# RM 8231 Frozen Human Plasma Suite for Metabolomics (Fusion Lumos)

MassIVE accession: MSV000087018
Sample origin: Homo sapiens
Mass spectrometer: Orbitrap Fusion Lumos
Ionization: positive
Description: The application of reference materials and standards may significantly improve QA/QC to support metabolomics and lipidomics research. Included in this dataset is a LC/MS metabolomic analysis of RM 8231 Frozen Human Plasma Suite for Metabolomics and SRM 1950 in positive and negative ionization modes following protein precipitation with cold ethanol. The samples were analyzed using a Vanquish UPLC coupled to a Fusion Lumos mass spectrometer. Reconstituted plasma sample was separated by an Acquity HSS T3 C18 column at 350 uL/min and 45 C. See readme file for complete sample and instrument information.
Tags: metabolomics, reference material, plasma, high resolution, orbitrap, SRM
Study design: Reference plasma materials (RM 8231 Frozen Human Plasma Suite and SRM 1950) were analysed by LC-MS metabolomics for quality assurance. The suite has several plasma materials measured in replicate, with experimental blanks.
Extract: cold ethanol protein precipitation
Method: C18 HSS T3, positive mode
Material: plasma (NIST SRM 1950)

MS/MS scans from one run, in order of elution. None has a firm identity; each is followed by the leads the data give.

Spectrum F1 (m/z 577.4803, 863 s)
strong (>30%): 55.0538 [C4H7+] 57.0694 [C4H9+] 67.0536 [C5H7+] 69.0692 [C5H9+] 71.0849 [C5H11+] 81.0691 [C6H9+] 83.0848 [C6H11+] 93.0691 [C7H9+] 95.0847 [C7H11+] 97.1003 [C7H13+] 109.1003 [C8H13+] 121.1002 [C9H13+] 139.1107 [C9H15O+] 203.1265 [C10H19O4+]
medium (5-30%): 79.0535 [C6H7+] 85.1003 [C6H13+] 97.0639 [C6H9O+] 107.0846 [C8H11+] 111.1159 [C8H15+] 119.0846 [C9H11+] 123.1159 [C9H15+] 125.0950 [C8H13O+] 133.1002 [C10H13+] 135.1159 [C10H15+] 137.1314 [C10H17+] 147.1158 [C11H15+] 149.1315 [C11H17+] 184.0724 [C9H12O4+•] 189.1109 [C9H17O4+] 236.2358 237.2393 263.2353 [C18H31O+] 279.2307 [C18H31O2+] 295.2263 541.4583 [C36H61O3+ loss of 2 H2O] 559.4695 [C36H63O4+ loss of H2O]
Annotation: Tentatively the lipid FA 36:3;O4 (C36H66O6, [M+H-H2O]+). (p = 0.65)

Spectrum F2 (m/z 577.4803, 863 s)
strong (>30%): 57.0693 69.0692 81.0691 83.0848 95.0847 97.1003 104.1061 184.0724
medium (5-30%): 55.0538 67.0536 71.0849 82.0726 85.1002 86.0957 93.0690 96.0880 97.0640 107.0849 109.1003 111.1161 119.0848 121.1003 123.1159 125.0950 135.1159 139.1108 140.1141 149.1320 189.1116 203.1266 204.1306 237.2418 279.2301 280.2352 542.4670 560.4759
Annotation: By mass alone: 139.1108 C9H15O+, 135.1159 C10H15+, 125.0950 C8H13O+, 123.1159 C9H15+, 121.1003 C9H13+, 119.0848 C9H11+, 111.1161 C8H15+, 109.1003 C8H13+, 107.0849 C8H11+, 104.1061 C5H14NO+, 97.1003 C7H13+, 97.0640 C6H9O+, 95.0847 C7H11+, 93.0690 C7H9+, 86.0957 C5H12N+, 85.1002 C6H13+, 83.0848 C6H11+, 81.0691 C6H9+, 71.0849 C5H11+, 69.0692 C5H9+, 67.0536 C5H7+, 57.0693 C4H9+, 55.0538 C4H7+. No confident formula. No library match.

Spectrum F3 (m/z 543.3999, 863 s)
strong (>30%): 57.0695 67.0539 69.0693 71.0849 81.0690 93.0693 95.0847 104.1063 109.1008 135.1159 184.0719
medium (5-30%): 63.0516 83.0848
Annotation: By mass alone: 135.1159 C10H15+, 109.1008 C8H13+, 104.1063 C5H14NO+, 95.0847 C7H11+, 93.0693 C7H9+, 83.0848 C6H11+, 81.0690 C6H9+, 71.0849 C5H11+, 69.0693 C5H9+, 67.0539 C5H7+, 57.0695 C4H9+. No confident formula. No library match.
